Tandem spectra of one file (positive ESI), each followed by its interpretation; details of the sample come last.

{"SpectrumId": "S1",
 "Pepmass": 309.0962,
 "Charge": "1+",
 "ms2": {"59.0496": [45, "C3H7O+"], "117.0910": 9, "121.0285": [4, "C7H5O2+"], "147.0440": [100, "C9H7O2+"], "148.0473": 10, "165.0546": 2, "274.0921": 2, "309.0969": [2, "precursor"]}}
Call: Best ion formula, uncertain: C15H17O7+. Observed at 174 s.

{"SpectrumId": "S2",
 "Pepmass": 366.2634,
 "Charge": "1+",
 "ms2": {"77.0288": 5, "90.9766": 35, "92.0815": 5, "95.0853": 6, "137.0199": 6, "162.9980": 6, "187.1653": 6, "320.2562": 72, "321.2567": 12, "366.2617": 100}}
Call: Ion formula C21H36NO4+; adduct and structure open. This scan alone may not settle the call. Observed at 301 s.

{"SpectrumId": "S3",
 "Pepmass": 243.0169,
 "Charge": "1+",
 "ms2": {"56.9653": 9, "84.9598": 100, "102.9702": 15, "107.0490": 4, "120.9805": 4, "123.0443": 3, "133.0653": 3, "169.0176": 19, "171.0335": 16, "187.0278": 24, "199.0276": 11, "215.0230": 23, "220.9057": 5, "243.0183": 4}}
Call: Likely calcium adduct ion: CaC8H11O6+. Observed at 27 s.

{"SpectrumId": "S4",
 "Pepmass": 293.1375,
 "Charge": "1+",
 "ms2": {"55.0547": [24, "C4H7+"], "83.0857": [80, "C6H11+"], "149.0598": [78, "C9H9O2+"], "161.0599": [27, "C10H9O2+"], "163.0390": [48, "C9H7O3+"], "163.0750": [30, "C10H11O2+"], "175.0758": [27, "C11H11O2+"], "189.0913": [25, "C12H13O2+"], "191.0338": [32, "C10H7O4+"], "193.0494": [27, "C10H9O4+"], "231.1377": [100, "C15H19O2+ (loss of CH2O3)"], "257.1164": [37, "C16H17O3+ (loss of 2 H2O)"], "275.1274": [87, "C16H19O4+ (loss of H2O)"], "276.1294": 23}}
Call: Tentatively Cladosporin, CC1CCCC(CC2Cc3cc(O)cc(O)c3C(=O)O2)O1 or a related isomer (C16H20O5, [M+H]+). Observed at 264 s.
Possible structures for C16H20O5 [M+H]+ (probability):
- Cladosporin, CC1CCCC(CC2Cc3cc(O)cc(O)c3C(=O)O2)O1, p=0.48
- 5-oxo-de-O-methyllasiodiplodin, CC1CC(=O)CCCCCc2cc(O)cc(O)c2C(=O)O1, p=0.11
- not listed, p=0.41

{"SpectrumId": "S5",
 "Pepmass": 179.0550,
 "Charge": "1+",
 "ms2": {"55.0184": [22, "C3H3O+"], "57.0340": [28, "C3H5O+"], "69.0338": [31, "C4H5O+"], "73.0287": [36, "C3H5O2+"], "85.0286": [76, "C4H5O2+ (loss of C2H6O4)"], "97.0284": [30, "C5H5O2+ (loss of CH6O4)"], "115.0390": [31, "C5H7O3+ (loss of CH2O2 + H2O)"], "119.0496": 17, "127.0389": 31, "133.0495": [30, "C5H9O4+ (loss of CH2O2)"], "136.0206": 29, "145.0499": 20, "157.0180": 100, "172.9539": 15}}
Call: Ion formula C6H11O6+; adduct and structure open. Observed at 20 s.
Possible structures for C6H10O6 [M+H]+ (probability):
- Glucono-1,5-lactone, O=C1OC(CO)C(O)C(O)C1O, p=0.11
- 6-dehydro-glucose, O=CC1OC(O)C(O)C(O)C1O, p=0.09
- Glucosone, O=CC(=O)C(O)C(O)C(O)CO, p=0.04
- not listed, p=0.76

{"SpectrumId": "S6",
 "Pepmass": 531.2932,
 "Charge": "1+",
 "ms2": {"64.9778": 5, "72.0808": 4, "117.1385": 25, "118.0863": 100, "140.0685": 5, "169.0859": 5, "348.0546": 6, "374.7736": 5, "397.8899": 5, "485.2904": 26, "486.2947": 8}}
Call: Low-mass fragments fit 118.0863 C5H12NO2+, 117.1385 C6H17N2+. Observed at 289 s.

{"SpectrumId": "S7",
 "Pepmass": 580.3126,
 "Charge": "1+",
 "ms2": {"109.9409": 5, "153.0549": [15, "C8H9O3+"], "155.0709": [4, "C8H11O3+"], "169.0856": [4, "C9H13O3+"], "435.2510": [5, "C28H35O4+"], "437.2738": [5, "C21H41O9+"], "463.2497": [7, "C29H35O5+"], "481.2561": 15, "482.2641": 5, "483.2723": [5, "C29H39O6+ (loss of CH7NO4)"], "499.2690": [100, "C29H39O7+ (loss of CH7NO3)"], "500.2740": 36, "509.2541": [6, "C30H37O7+ (loss of H9NO3)"], "562.3028": [29, "C30H44NO9+ (loss of H2O)"]}}
Call: Best ion formula, uncertain: C30H46NO10+. Observed at 227 s.

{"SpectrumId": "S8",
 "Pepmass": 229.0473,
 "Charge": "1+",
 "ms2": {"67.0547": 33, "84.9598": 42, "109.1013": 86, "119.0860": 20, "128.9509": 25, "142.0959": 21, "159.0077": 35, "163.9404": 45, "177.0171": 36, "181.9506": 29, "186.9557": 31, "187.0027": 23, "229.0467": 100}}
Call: Best ion formula, uncertain: C11H10NaO4+. This ion alone may not settle the call. Observed at 163 s.

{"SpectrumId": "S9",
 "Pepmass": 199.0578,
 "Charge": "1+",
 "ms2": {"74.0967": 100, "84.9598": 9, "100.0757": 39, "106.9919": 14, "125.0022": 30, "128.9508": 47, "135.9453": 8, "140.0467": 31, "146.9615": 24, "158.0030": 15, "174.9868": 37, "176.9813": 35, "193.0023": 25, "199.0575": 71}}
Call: Not annotated. Observed at 23 s.

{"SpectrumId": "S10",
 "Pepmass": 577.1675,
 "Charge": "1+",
 "ms2": {"88.0915": 7, "121.0057": 6, "169.0505": [8, "C8H9O4+"], "201.0533": 7, "257.0807": [10, "C15H13O4+"], "294.1433": 7, "382.1024": [100, "C19H19NaO7+•"], "383.1081": 30, "567.1669": 7, "577.1654": [78, "precursor"]}}
Call: C29H30NaO11+; most likely C29H30O11 as [M+Na]+. No structure assigned. This scan alone may not settle the call. Observed at 212 s.

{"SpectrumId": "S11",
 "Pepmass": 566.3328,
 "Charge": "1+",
 "ms2": {"95.0856": [9, "C7H11+"], "155.0698": [8, "C8H11O3+"], "169.0864": [12, "C9H13O3+"], "423.2874": [24, "C28H39O3+"], "439.2813": 9, "449.2718": 8, "451.2842": [12, "C29H39O4+"], "467.2786": [41, "C29H39O5+ (loss of CH9NO4)"], "469.2962": [13, "C29H41O5+ (loss of CH7NO4)"], "485.2903": [100, "C29H41O6+ (loss of CH7NO3)"], "486.2929": 41, "495.2718": 12, "496.2759": 11, "548.3207": [52, "C30H46NO8+ (loss of H2O)"]}}
Call: Best ion formula, uncertain: C30H48NO9+. Observed at 288 s.

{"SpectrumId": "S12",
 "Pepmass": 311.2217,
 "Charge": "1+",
 "ms2": {"55.0184": [22, "C3H3O+"], "57.0704": [18, "C4H9+"], "67.0546": [9, "C5H7+"], "71.0857": [17, "C5H11+"], "81.0700": [20, "C6H9+"], "95.0857": [24, "C7H11+"], "98.9842": 100, "109.1012": [18, "C8H13+"], "121.0283": [10, "C7H5O2+"], "125.0961": [42, "C8H13O+"], "155.0467": 27, "270.3145": 35, "275.2004": [18, "C18H27O2+ (loss of 2 H2O)"], "293.2105": [33, "C18H29O3+ (loss of H2O)"]}}
Call: Ion formula C18H31O4+; adduct and structure open. Observed at 309 s.

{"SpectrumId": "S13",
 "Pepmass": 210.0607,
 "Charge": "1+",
 "ms2": {"56.9652": 17, "70.0656": 6, "84.9601": 6, "85.0286": [6, "C4H5O2+"], "97.9915": 15, "129.0182": [100, "C5H5O4+ (loss of CH7NO3)"], "130.0218": 5, "139.0026": 20, "147.0287": [41, "C5H7O5+ (loss of CH5NO2)"], "150.0665": 6, "157.0134": [45, "C6H5O5+ (loss of 2 H2O + NH3)"], "168.0766": 6, "175.0242": [12, "C6H7O6+ (loss of H2O + NH3)"], "177.0550": 6}}
Call: [M+NH4]+ of C6H8O7, probably Citric acid, O=C(O)CC(O)(CC(=O)O)C(=O)O. Observed at 21 s.
Possible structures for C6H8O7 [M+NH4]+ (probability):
- Citric acid, O=C(O)CC(O)(CC(=O)O)C(=O)O, p=0.87
- not listed, p=0.13

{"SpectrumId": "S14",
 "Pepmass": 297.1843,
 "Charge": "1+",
 "ms2": {"93.0701": [6, "C7H9+"], "131.0854": [5, "C10H11+"], "145.1012": [51, "C11H13+"], "146.1041": 6, "157.1013": [5, "C12H13+"], "195.1170": [13, "C15H15+"], "209.1321": [7, "C16H17+ (loss of C4H8O2)"], "232.9282": 23, "236.1560": [17, "C18H20+•"], "237.1615": 6, "250.9387": 12, "251.1794": [23, "C19H23+ (loss of CH2O2)"], "282.1607": [13, "C19H22O2+•"], "297.1843": [100, "precursor"]}}
Call: Ion formula C20H25O2+; adduct and structure open. This scan alone may not settle the call. Observed at 237 s.

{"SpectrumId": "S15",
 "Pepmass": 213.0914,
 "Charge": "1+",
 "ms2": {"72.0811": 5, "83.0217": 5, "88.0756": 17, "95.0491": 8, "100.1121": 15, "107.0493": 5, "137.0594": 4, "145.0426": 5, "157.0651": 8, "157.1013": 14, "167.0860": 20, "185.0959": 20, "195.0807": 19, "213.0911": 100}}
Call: Precursor loses H2O to 195.0807, CO to 185.0959, CH2O2 to 167.0860. Low-mass fragments fit 157.1013 C12H13+, 107.0493 C7H7O+, 95.0491 C6H7O+, 88.0756 C4H10NO+, 72.0811 C4H10N+. Observed at 190 s.

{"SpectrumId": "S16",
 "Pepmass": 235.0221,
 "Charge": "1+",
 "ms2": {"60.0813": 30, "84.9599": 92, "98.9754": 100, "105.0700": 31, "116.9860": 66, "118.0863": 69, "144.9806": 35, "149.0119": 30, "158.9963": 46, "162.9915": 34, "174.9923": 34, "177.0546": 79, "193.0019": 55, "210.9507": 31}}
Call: No confident match or formula. Observed at 17 s.

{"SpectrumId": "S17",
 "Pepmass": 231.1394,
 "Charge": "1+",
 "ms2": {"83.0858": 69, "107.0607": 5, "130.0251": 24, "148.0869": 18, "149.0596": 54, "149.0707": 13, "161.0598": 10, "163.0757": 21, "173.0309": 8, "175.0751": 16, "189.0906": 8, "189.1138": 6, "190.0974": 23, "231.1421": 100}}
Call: Low-mass fragments fit 83.0858 C6H11+. Observed at 266 s.

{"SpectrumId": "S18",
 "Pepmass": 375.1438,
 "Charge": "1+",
 "ms2": {"55.0185": [8, "C3H3O+"], "91.0544": 2, "102.1369": 2, "105.0700": 3, "119.0494": [8, "C8H7O+"], "133.0649": 3, "137.0602": [15, "C8H9O2+"], "147.0441": [35, "C9H7O2+"], "148.0475": 3, "161.0595": [27, "C10H9O2+"], "162.0632": 3, "179.0703": [100, "C10H11O3+"], "180.0736": 13, "257.2774": 3}}
Call: C20H23O7+; most likely C20H22O7 as [M+H]+. No structure assigned. Observed at 133 s.
Possible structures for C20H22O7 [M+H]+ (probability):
- Erythro-Guaiacylglycerol-beta-coniferyl aldehyde ether, COc1cc(C(O)C(CO)Oc2ccc(C=CC=O)cc2OC)ccc1O, p=0.21
- COc1cc(C(O)C(O)COc2ccc(C=CC=O)cc2OC)ccc1O, p=0.12
- not listed, p=0.67

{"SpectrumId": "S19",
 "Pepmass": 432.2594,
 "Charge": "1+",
 "ms2": {"81.0700": [5, "C6H9+"], "89.0603": [6, "C4H9O2+"], "90.9766": 8, "95.0855": [8, "C7H11+"], "109.1014": [28, "C8H13+"], "119.0857": [8, "C9H11+"], "123.1169": [60, "C9H15+"], "135.1167": [22, "C10H15+"], "149.1326": [53, "C11H17+"], "150.1360": 5, "152.9127": 4, "205.1953": [100, "C15H25+"], "206.1987": 8, "407.4064": 5}}
Call: Best ion formula, uncertain: C21H38NO8+. Observed at 232 s.

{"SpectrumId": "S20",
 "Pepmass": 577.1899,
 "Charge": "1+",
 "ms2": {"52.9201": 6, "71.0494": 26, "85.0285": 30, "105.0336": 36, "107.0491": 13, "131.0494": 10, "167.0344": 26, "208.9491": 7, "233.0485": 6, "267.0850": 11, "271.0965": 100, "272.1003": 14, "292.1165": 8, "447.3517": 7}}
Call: Low-mass fragments fit 107.0491 C7H7O+, 85.0285 C4H5O2+, 71.0494 C4H7O+. Observed at 206 s.

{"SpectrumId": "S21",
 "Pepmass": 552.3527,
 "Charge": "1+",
 "ms2": {"95.0857": [25, "C7H11+"], "123.1168": [21, "C9H15+"], "155.0702": [30, "C8H11O3+"], "169.0860": [35, "C9H13O3+"], "377.2476": 33, "423.2940": [41, "C21H43O8+"], "425.3052": [50, "C28H41O3+"], "435.2890": [26, "C29H39O3+"], "469.2943": [100, "C29H41O5+ (loss of CH9NO3)"], "470.2983": 35, "481.2960": [62, "C30H41O5+ (loss of H9NO3)"], "487.3066": [60, "C29H43O6+ (loss of CH7NO2)"], "488.3085": 25, "534.3409": [27, "C30H48NO7+ (loss of H2O)"]}}
Call: Best ion formula, uncertain: C30H50NO8+. Observed at 303 s.

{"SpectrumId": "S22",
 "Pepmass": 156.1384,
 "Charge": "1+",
 "ms2": {"55.0548": 3, "57.0704": [21, "C4H9+ (loss of C5H9NO)"], "72.0811": [100, "C4H10N+ (loss of C5H8O)"], "72.9374": 10, "73.0844": 5, "90.9477": 4, "113.9636": 21, "115.9637": 2, "131.9741": 9}}
Call: C9H18NO+; most likely C9H17NO as [M+H]+. No structure assigned. Observed at 174 s.

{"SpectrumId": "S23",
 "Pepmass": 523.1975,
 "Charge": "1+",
 "ms2": {"66.9051": 5, "90.9768": 5, "119.0497": [8, "C8H7O+"], "133.0651": [8, "C9H9O+"], "137.0599": [22, "C8H9O2+"], "147.0440": [37, "C9H7O2+"], "149.0591": [9, "C9H9O2+"], "161.0598": [23, "C10H9O2+"], "177.0547": [7, "C10H9O3+"], "179.0705": [100, "C10H11O3+"], "203.0701": [34, "C12H11O3+"], "285.1088": 6, "310.1175": 9, "328.1295": [11, "C19H20O5+•"]}}
Call: Best ion formula, uncertain: C29H31O9+. This scan alone may not settle the call. Observed at 167 s.

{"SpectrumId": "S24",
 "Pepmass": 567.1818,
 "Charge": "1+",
 "ms2": {"151.0390": [100, "C8H7O3+"], "152.0425": 6, "175.0363": [17, "C8H8NaO3+"], "194.0726": 4, "307.3122": 4, "339.4215": 5, "430.9261": 4, "567.1831": [25, "precursor"]}}
Call: Best ion formula, uncertain: C28H32NaO11+. This ion alone may not settle the call. Observed at 154 s.

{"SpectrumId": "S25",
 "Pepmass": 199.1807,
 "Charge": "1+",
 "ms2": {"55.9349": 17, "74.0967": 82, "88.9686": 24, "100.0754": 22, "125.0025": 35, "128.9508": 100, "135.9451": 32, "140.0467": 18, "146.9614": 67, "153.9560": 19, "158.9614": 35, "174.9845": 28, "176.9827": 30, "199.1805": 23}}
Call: C11H23N2O+; most likely C11H22N2O as [M+H]+. No structure assigned. Some main peaks are unassigned, so the spectrum may be mixed. Observed at 46 s.

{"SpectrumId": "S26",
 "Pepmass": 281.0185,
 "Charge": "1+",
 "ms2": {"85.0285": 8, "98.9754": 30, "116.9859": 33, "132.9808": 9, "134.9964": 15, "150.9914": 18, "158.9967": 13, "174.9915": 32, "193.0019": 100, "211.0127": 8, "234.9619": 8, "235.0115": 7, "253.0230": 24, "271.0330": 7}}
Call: Reads as metal adduct ion. Observed at 17 s.

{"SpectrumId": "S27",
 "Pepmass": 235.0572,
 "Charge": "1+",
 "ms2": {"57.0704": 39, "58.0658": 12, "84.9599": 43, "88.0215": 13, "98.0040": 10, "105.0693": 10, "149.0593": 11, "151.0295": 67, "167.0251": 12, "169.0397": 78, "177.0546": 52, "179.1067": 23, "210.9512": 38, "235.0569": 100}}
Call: Best ion formula, uncertain: C10H12NaO5+. This ion alone may not settle the call. Observed at 53 s.

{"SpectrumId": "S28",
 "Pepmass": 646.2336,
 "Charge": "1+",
 "ms2": {"71.0494": [88, "C4H7O+"], "85.0286": [91, "C4H5O2+"], "129.0551": [34, "C6H9O3+"], "179.1073": [13, "C11H15O2+"], "195.0286": [15, "C9H7O5+"], "243.1238": [29, "C12H19O5+"], "297.1114": [14, "C18H17O4+"], "337.1078": [14, "C20H17O5+"], "373.1288": [35, "C20H21O7+"], "401.1245": 43, "419.1351": [100, "C21H23O9+"], "420.1393": 28, "447.1343": [16, "C15H27O15+"], "465.1411": 41}}
Call: Best ion formula, uncertain: C28H40NO16+. Observed at 193 s.

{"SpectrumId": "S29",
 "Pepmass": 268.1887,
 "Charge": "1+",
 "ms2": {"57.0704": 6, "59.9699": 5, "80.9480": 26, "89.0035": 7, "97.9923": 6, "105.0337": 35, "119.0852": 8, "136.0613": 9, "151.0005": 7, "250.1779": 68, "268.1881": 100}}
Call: Precursor loses H2O to 250.1779. Low-mass fragments fit 119.0852 C9H11+, 57.0704 C4H9+. Observed at 244 s.

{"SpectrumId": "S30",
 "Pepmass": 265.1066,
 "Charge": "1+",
 "ms2": {"107.0491": [100, "C7H7O+"], "108.0524": 9, "117.0698": [13, "C9H9+"], "122.0714": 10, "135.0031": 9, "145.0653": [14, "C10H9O+"], "173.0596": [94, "C11H9O2+ (loss of C3H8O3)"], "174.0638": 8, "190.0626": [11, "C11H10O3+•"], "191.0686": 8, "203.0701": [7, "C12H11O3+ (loss of C2H6O2)"], "205.0857": [71, "C12H13O3+ (loss of C2H4O2)"], "206.0884": 11, "217.0859": [49, "C13H13O3+ (loss of CH4O2)"]}}
Call: Best ion formula, uncertain: C14H17O5+. Observed at 137 s.

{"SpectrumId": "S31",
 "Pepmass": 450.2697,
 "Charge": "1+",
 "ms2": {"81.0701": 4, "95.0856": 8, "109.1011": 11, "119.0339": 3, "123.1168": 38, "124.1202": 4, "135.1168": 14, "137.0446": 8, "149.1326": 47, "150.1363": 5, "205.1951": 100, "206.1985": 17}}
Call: Ranked ion formulas (unconfirmed): C21H40NO9+ 0.84. If right, neutral C21H36O9, [M+NH4]+. Under C21H40NO9+: assigned ions: 205.1951 C15H25+, 149.1326 C11H17+, 137.0446 C4H9O5+, 135.1168 C10H15+, 123.1168 C9H15+, 109.1011 C8H13+, 95.0856 C7H11+. Observed at 215 s.

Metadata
Organism or sample type: Mus musculus
Mass spectrometer: Q Exactive
Preparation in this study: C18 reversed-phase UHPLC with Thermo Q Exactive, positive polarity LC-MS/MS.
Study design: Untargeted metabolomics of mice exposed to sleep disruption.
This injection: method: C18 reversed-phase UHPLC, positive mode, Q Exactive; strain: C57BL/6N; treatment: sleep disruption (group not specified)
Project: ONR MouseStudy
